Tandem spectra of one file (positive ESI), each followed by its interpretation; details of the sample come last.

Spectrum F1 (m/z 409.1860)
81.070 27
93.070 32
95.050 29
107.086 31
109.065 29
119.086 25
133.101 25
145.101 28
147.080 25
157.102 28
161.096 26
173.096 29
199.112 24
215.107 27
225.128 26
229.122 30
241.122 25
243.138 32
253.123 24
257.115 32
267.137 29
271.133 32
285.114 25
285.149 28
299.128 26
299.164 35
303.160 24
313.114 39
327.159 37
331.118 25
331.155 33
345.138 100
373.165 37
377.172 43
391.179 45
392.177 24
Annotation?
Ion C21H29O8+, likely [M+H]+ of C21H28O8; structure open. Eluted at 350 s.
Fragment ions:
  m/z 81.070 C6H9+
  m/z 93.070 C7H9+
  m/z 95.050 C6H7O+
  m/z 107.086 C8H11+
  m/z 109.065 C7H9O+
  m/z 119.086 C9H11+
  m/z 133.101 C10H13+
  m/z 147.080 C10H11O+
  m/z 157.102 C12H13+
  m/z 161.096 C11H13O+
  m/z 173.096 C12H13O+
  m/z 199.112 C14H15O+
  m/z 215.107 C14H15O2+
  m/z 225.128 C16H17O+
  m/z 229.122 C15H17O2+
  m/z 241.122 C16H17O2+
  m/z 243.138 C16H19O2+
  m/z 271.133 C17H19O3+
  m/z 285.149 C18H21O3+
  m/z 299.128 C18H19O4+
  m/z 299.164 C19H23O3+
  m/z 303.160 C18H23O4+
  m/z 327.159 C20H23O4+ (CH6O4 lost)
  m/z 331.118 C18H19O6+ (C3H10O2 lost)
  m/z 331.155 C19H23O5+ (C2H6O3 lost)
  m/z 373.165 C21H25O6+ (2 H2O lost)

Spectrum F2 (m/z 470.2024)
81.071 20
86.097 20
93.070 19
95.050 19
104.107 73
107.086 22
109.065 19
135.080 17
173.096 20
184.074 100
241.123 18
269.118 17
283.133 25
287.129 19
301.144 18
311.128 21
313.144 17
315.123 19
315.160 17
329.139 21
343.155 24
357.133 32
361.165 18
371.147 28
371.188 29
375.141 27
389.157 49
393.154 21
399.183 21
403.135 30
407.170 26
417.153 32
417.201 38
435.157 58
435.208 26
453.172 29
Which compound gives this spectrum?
By mass alone: 173.096 C12H13O+, 109.065 C7H9O+, 107.086 C8H11+, 104.107 C5H14NO+, 95.050 C6H7O+, 93.070 C7H9+, 86.097 C5H12N+, 81.071 C6H9+. Possible markers: 104.107 (choline). Formula: undetermined. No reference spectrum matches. Eluted at 359 s.

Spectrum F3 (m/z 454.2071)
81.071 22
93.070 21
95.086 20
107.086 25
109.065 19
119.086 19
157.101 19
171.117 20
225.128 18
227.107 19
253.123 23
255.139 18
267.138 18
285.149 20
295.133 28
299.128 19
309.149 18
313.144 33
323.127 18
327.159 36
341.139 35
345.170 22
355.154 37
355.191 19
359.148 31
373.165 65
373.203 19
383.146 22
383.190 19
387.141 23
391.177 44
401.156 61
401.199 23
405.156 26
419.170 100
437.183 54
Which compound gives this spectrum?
Ion C22H32NO9+, likely [M+NH4]+ of C22H28O9; structure open. Eluted at 363 s.
Fragment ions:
  m/z 81.071 C6H9+
  m/z 93.070 C7H9+
  m/z 95.086 C7H11+
  m/z 107.086 C8H11+
  m/z 109.065 C7H9O+
  m/z 119.086 C9H11+
  m/z 157.101 C12H13+
  m/z 171.117 C13H15+
  m/z 225.128 C16H17O+
  m/z 227.107 C15H15O2+
  m/z 255.139 C17H19O2+
  m/z 285.149 C18H21O3+
  m/z 295.133 C19H19O3+
  m/z 309.149 C20H21O3+
  m/z 313.144 C19H21O4+
  m/z 327.159 C20H23O4+
  m/z 341.139 C20H21O5+
  m/z 345.170 C20H25O5+
  m/z 391.177 C21H27O7+ (CH5NO2 lost)
  m/z 405.156 C21H25O8+ (CH7NO lost)

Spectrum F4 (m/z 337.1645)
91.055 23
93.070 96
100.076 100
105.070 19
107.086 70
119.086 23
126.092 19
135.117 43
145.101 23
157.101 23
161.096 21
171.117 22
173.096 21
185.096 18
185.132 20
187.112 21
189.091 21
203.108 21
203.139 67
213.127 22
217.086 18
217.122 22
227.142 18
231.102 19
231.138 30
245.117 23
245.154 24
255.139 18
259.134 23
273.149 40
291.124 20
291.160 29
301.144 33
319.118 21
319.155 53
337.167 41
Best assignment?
Ion C18H25O6+, likely [M+H]+ of C18H24O6; structure open. Eluted at 343 s.
Fragment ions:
  m/z 91.055 C7H7+
  m/z 93.070 C7H9+
  m/z 105.070 C8H9+
  m/z 107.086 C8H11+
  m/z 119.086 C9H11+
  m/z 135.117 C10H15+
  m/z 157.101 C12H13+
  m/z 161.096 C11H13O+
  m/z 171.117 C13H15+
  m/z 173.096 C12H13O+
  m/z 185.096 C13H13O+
  m/z 187.112 C13H15O+
  m/z 189.091 C12H13O2+
  m/z 213.127 C15H17O+
  m/z 217.086 C13H13O3+
  m/z 217.122 C14H17O2+
  m/z 231.102 C14H15O3+
  m/z 231.138 C15H19O2+
  m/z 245.117 C15H17O3+ (C3H8O3 lost)
  m/z 245.154 C16H21O2+ (C2H4O4 lost)
  m/z 255.139 C17H19O2+ (CH6O4 lost)
  m/z 259.134 C16H19O3+ (C2H6O3 lost)
  m/z 273.149 C17H21O3+ (CH2O2 + H2O lost)
  m/z 291.124 C16H19O5+ (C2H6O lost)
  m/z 291.160 C17H23O4+ (CH2O2 lost)
  m/z 301.144 C18H21O4+ (2 H2O lost)
  m/z 319.155 C18H23O5+ (H2O lost)
  m/z 337.167 precursor
Candidates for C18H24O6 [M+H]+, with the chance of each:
  Dihydrotetrodecamycin, CC1OC(=O)C2=C1OC1C(O)C3(O)CCCCC3C(C)(C2=O)C1C 10%
  CCCC1C2=C(CCC3=C(CC1CC)C(=O)OC3O)C(O)OC2=O 4%
  CC1C2OC(=O)C3C(=O)C(C)(O)OC2C2CCCCC2C1(C)C3=O 3%
  not listed 83%

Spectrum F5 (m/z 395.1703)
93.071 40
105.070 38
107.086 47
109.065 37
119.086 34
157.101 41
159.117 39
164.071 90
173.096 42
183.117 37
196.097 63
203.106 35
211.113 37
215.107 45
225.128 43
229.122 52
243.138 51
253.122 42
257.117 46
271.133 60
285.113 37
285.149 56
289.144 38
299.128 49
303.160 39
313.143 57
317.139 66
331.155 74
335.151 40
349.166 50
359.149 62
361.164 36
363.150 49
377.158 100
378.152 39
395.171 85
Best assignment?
Ion C20H27O8+, likely [M+H]+ of C20H26O8; structure open. Eluted at 360 s.
Fragment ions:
  m/z 93.071 C7H9+
  m/z 105.070 C8H9+
  m/z 107.086 C8H11+
  m/z 109.065 C7H9O+
  m/z 119.086 C9H11+
  m/z 157.101 C12H13+
  m/z 159.117 C12H15+
  m/z 173.096 C12H13O+
  m/z 183.117 C14H15+
  m/z 211.113 C15H15O+
  m/z 215.107 C14H15O2+
  m/z 225.128 C16H17O+
  m/z 243.138 C16H19O2+
  m/z 257.117 C16H17O3+
  m/z 271.133 C17H19O3+
  m/z 285.113 C17H17O4+
  m/z 285.149 C18H21O3+
  m/z 289.144 C17H21O4+
  m/z 299.128 C18H19O4+ (C2H8O4 lost)
  m/z 303.160 C18H23O4+ (C2H4O4 lost)
  m/z 317.139 C18H21O5+ (C2H6O3 lost)
  m/z 331.155 C19H23O5+ (CH2O2 + H2O lost)
  m/z 335.151 C18H23O6+ (C2H4O2 lost)
  m/z 349.166 C19H25O6+ (CH2O2 lost)
  m/z 395.171 precursor

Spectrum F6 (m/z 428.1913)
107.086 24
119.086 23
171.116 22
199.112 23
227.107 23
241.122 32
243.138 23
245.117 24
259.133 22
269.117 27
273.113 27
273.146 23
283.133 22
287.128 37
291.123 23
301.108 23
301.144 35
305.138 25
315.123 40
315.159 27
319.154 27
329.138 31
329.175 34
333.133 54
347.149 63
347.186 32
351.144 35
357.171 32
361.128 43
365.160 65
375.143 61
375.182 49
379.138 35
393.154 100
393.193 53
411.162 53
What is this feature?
Ion C20H30NO9+, likely [M+NH4]+ of C20H26O9; structure open. Eluted at 361 s.
Fragment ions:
  m/z 107.086 C8H11+
  m/z 119.086 C9H11+
  m/z 171.116 C13H15+
  m/z 199.112 C14H15O+
  m/z 227.107 C15H15O2+
  m/z 243.138 C16H19O2+
  m/z 259.133 C16H19O3+
  m/z 269.117 C17H17O3+
  m/z 283.133 C18H19O3+
  m/z 287.128 C17H19O4+
  m/z 291.123 C16H19O5+
  m/z 301.108 C17H17O5+
  m/z 301.144 C18H21O4+
  m/z 305.138 C17H21O5+
  m/z 315.123 C18H19O5+
  m/z 315.159 C19H23O4+
  m/z 319.154 C18H23O5+
  m/z 347.149 C19H23O6+ (CH7NO3 lost)
  m/z 351.144 C18H23O7+ (C2H7NO2 lost)
  m/z 361.128 C19H21O7+ (CH9NO2 lost)
  m/z 365.160 C19H25O7+ (CH5NO2 lost)

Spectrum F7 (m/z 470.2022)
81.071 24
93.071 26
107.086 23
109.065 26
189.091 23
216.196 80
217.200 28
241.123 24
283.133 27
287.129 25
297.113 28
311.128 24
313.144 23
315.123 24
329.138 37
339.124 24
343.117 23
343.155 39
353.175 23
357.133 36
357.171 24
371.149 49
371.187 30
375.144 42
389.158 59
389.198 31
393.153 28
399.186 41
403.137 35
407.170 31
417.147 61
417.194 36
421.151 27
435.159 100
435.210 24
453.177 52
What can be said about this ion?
Ion formula C22H32NO10+; adduct and structure open. Eluted at 345 s.

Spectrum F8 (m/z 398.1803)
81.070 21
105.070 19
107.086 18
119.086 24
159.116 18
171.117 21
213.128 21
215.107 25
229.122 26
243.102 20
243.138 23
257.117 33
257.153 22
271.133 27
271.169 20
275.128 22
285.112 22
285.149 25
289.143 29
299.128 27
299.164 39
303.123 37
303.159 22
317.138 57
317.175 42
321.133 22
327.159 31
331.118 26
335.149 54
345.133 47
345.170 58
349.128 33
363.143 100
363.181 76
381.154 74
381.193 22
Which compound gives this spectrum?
Ion C19H28NO8+, likely [M+NH4]+ of C19H24O8; structure open. Eluted at 360 s.

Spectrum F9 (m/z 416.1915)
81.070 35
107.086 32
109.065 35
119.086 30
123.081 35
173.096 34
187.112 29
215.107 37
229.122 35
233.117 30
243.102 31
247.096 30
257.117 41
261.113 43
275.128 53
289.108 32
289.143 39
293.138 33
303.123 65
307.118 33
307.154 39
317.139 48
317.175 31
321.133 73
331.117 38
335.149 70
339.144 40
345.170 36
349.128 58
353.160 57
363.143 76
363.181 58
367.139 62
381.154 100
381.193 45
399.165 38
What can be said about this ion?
Ion C19H30NO9+, likely [M+NH4]+ of C19H26O9; structure open. Eluted at 359 s.
Fragment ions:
  m/z 81.070 C6H9+
  m/z 107.086 C8H11+
  m/z 109.065 C7H9O+
  m/z 119.086 C9H11+
  m/z 123.081 C8H11O+
  m/z 173.096 C12H13O+
  m/z 187.112 C13H15O+
  m/z 215.107 C14H15O2+
  m/z 233.117 C14H17O3+
  m/z 275.128 C16H19O4+
  m/z 289.108 C16H17O5+
  m/z 289.143 C17H21O4+
  m/z 293.138 C16H21O5+
  m/z 303.123 C17H19O5+
  m/z 307.118 C16H19O6+
  m/z 317.139 C18H21O5+ (CH9NO4 lost)
  m/z 321.133 C17H21O6+ (C2H9NO3 lost)
  m/z 335.149 C18H23O6+ (CH7NO3 lost)
  m/z 353.160 C18H25O7+ (CH5NO2 lost)
  m/z 367.139 C18H23O8+ (CH7NO lost)
  m/z 399.165 C19H27O9+ (NH3 lost)

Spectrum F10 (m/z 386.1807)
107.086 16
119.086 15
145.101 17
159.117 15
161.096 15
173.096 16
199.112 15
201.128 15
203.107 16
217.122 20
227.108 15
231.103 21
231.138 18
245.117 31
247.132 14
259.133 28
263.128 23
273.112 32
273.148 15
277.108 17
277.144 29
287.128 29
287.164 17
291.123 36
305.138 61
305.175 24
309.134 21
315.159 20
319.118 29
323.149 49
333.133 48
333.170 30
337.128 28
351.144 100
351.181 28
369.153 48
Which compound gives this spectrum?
Ion C18H28NO8+, likely [M+NH4]+ of C18H24O8; structure open. Eluted at 355 s.
Fragment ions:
  m/z 107.086 C8H11+
  m/z 119.086 C9H11+
  m/z 159.117 C12H15+
  m/z 161.096 C11H13O+
  m/z 173.096 C12H13O+
  m/z 199.112 C14H15O+
  m/z 201.128 C14H17O+
  m/z 203.107 C13H15O2+
  m/z 217.122 C14H17O2+
  m/z 227.108 C15H15O2+
  m/z 231.138 C15H19O2+
  m/z 245.117 C15H17O3+
  m/z 259.133 C16H19O3+
  m/z 263.128 C15H19O4+
  m/z 273.112 C16H17O4+
  m/z 277.108 C15H17O5+
  m/z 277.144 C16H21O4+
  m/z 287.128 C17H19O4+ (CH9NO4 lost)
  m/z 291.123 C16H19O5+ (C2H9NO3 lost)
  m/z 305.138 C17H21O5+ (CH7NO3 lost)
  m/z 309.134 C16H21O6+ (C2H7NO2 lost)
  m/z 319.118 C17H19O6+ (CH9NO2 lost)

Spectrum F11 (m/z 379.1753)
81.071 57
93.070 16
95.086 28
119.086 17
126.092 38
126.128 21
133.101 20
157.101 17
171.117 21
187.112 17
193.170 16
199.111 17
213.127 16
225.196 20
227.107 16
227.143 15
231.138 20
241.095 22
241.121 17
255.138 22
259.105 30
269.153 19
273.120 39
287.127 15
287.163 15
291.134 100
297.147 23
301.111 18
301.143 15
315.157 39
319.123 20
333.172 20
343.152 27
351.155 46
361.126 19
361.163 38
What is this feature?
Ion C20H27O7+, likely [M+H]+ of C20H26O7; structure open. Eluted at 356 s.

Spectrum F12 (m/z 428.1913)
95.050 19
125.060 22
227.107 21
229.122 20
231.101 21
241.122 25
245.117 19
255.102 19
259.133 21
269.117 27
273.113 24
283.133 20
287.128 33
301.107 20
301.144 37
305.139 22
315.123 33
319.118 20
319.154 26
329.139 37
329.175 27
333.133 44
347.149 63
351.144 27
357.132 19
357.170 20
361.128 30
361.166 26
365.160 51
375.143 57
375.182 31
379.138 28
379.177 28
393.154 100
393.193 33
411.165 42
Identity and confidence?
Ion C20H30NO9+, likely [M+NH4]+ of C20H26O9; structure open. Eluted at 342 s.
Fragment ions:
  m/z 95.050 C6H7O+
  m/z 125.060 C7H9O2+
  m/z 227.107 C15H15O2+
  m/z 229.122 C15H17O2+
  m/z 231.101 C14H15O3+
  m/z 259.133 C16H19O3+
  m/z 269.117 C17H17O3+
  m/z 283.133 C18H19O3+
  m/z 287.128 C17H19O4+
  m/z 301.107 C17H17O5+
  m/z 301.144 C18H21O4+
  m/z 305.139 C17H21O5+
  m/z 315.123 C18H19O5+
  m/z 319.154 C18H23O5+
  m/z 329.139 C19H21O5+ (CH9NO4 lost)
  m/z 347.149 C19H23O6+ (CH7NO3 lost)
  m/z 351.144 C18H23O7+ (C2H7NO2 lost)
  m/z 365.160 C19H25O7+ (CH5NO2 lost)

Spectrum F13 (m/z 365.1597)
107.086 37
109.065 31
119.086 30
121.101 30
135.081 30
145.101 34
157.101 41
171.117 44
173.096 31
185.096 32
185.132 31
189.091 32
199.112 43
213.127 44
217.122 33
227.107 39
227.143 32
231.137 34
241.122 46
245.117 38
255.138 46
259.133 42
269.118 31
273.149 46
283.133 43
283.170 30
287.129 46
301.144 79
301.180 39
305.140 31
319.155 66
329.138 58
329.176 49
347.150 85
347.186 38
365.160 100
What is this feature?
Ion C19H25O7+, likely [M+H]+ of C19H24O7; structure open. Eluted at 358 s.
Fragment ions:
  m/z 107.086 C8H11+
  m/z 109.065 C7H9O+
  m/z 119.086 C9H11+
  m/z 121.101 C9H13+
  m/z 135.081 C9H11O+
  m/z 157.101 C12H13+
  m/z 171.117 C13H15+
  m/z 173.096 C12H13O+
  m/z 185.096 C13H13O+
  m/z 185.132 C14H17+
  m/z 189.091 C12H13O2+
  m/z 199.112 C14H15O+
  m/z 213.127 C15H17O+
  m/z 217.122 C14H17O2+
  m/z 227.107 C15H15O2+
  m/z 241.122 C16H17O2+
  m/z 245.117 C15H17O3+
  m/z 255.138 C17H19O2+
  m/z 269.118 C17H17O3+ (C2H8O4 lost)
  m/z 273.149 C17H21O3+ (C2H4O4 lost)
  m/z 283.133 C18H19O3+ (CH6O4 lost)
  m/z 287.129 C17H19O4+ (C2H6O3 lost)
  m/z 301.144 C18H21O4+ (CH2O2 + H2O lost)
  m/z 305.140 C17H21O5+ (C2H4O2 lost)
  m/z 319.155 C18H23O5+ (CH2O2 lost)
  m/z 347.150 C19H23O6+ (H2O lost)
  m/z 365.160 precursor

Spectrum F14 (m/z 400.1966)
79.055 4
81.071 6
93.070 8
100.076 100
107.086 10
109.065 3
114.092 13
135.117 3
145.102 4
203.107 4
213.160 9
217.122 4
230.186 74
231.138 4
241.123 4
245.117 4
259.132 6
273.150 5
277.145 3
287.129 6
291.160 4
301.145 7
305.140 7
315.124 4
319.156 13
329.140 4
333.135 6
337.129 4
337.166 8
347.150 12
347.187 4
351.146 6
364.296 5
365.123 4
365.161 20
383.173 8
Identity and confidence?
Ion formula probably C19H30NO8+. Eluted at 359 s.
Fragment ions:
  m/z 81.071 C6H9+
  m/z 93.070 C7H9+
  m/z 107.086 C8H11+
  m/z 241.123 C16H17O2+
  m/z 273.150 C17H21O3+
  m/z 287.129 C17H19O4+
  m/z 291.160 C17H23O4+
  m/z 301.145 C18H21O4+ (CH9NO4 lost)
  m/z 305.140 C17H21O5+ (C2H9NO3 lost)
  m/z 319.156 C18H23O5+ (CH7NO3 lost)
  m/z 329.140 C19H21O5+ (H9NO3 lost)
  m/z 333.135 C18H21O6+ (CH9NO2 lost)
  m/z 337.166 C18H25O6+ (CH5NO2 lost)
  m/z 347.150 C19H23O6+ (2 H2O + NH3 lost)
  m/z 351.146 C18H23O7+ (CH7NO lost)
  m/z 365.161 C19H25O7+ (H2O + NH3 lost)

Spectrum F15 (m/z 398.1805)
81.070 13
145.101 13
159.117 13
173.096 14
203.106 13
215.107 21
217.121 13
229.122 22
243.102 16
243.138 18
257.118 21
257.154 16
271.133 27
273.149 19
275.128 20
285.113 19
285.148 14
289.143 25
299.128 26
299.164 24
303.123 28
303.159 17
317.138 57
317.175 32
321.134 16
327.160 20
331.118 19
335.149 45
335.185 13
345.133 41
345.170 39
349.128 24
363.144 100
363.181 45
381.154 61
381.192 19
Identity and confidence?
Ion C19H28NO8+, likely [M+NH4]+ of C19H24O8; structure open. Eluted at 352 s.
Fragment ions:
  m/z 81.070 C6H9+
  m/z 159.117 C12H15+
  m/z 173.096 C12H13O+
  m/z 203.106 C13H15O2+
  m/z 215.107 C14H15O2+
  m/z 229.122 C15H17O2+
  m/z 243.138 C16H19O2+
  m/z 257.118 C16H17O3+
  m/z 257.154 C17H21O2+
  m/z 271.133 C17H19O3+
  m/z 273.149 C17H21O3+
  m/z 275.128 C16H19O4+
  m/z 285.113 C17H17O4+
  m/z 289.143 C17H21O4+
  m/z 299.128 C18H19O4+ (CH9NO4 lost)
  m/z 303.123 C17H19O5+ (C2H9NO3 lost)
  m/z 303.159 C18H23O4+ (CH5NO4 lost)
  m/z 317.138 C18H21O5+ (CH7NO3 lost)
  m/z 321.134 C17H21O6+ (C2H7NO2 lost)
  m/z 335.149 C18H23O6+ (CH5NO2 lost)
  m/z 349.128 C18H21O7+ (CH7NO lost)

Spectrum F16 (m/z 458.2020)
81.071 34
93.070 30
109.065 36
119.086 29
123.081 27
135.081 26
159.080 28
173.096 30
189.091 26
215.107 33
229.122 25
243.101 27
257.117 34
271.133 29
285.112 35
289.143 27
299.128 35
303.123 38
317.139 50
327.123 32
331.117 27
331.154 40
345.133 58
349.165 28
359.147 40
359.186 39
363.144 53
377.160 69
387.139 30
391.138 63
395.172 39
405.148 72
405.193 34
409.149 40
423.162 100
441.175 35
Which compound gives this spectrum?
Ion C21H32NO10+, likely [M+NH4]+ of C21H28O10; structure open. Eluted at 354 s.
Fragment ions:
  m/z 81.071 C6H9+
  m/z 93.070 C7H9+
  m/z 109.065 C7H9O+
  m/z 119.086 C9H11+
  m/z 123.081 C8H11O+
  m/z 135.081 C9H11O+
  m/z 159.080 C11H11O+
  m/z 173.096 C12H13O+
  m/z 189.091 C12H13O2+
  m/z 215.107 C14H15O2+
  m/z 229.122 C15H17O2+
  m/z 243.101 C15H15O3+
  m/z 299.128 C18H19O4+
  m/z 317.139 C18H21O5+
  m/z 327.123 C19H19O5+
  m/z 331.154 C19H23O5+
  m/z 349.165 C19H25O6+
  m/z 363.144 C19H23O7+ (C2H9NO3 lost)
  m/z 377.160 C20H25O7+ (CH7NO3 lost)
  m/z 395.172 C20H27O8+ (CH5NO2 lost)

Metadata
Source given for the study: environmental samples
Mass spectrometer: Q Exactive
Preparation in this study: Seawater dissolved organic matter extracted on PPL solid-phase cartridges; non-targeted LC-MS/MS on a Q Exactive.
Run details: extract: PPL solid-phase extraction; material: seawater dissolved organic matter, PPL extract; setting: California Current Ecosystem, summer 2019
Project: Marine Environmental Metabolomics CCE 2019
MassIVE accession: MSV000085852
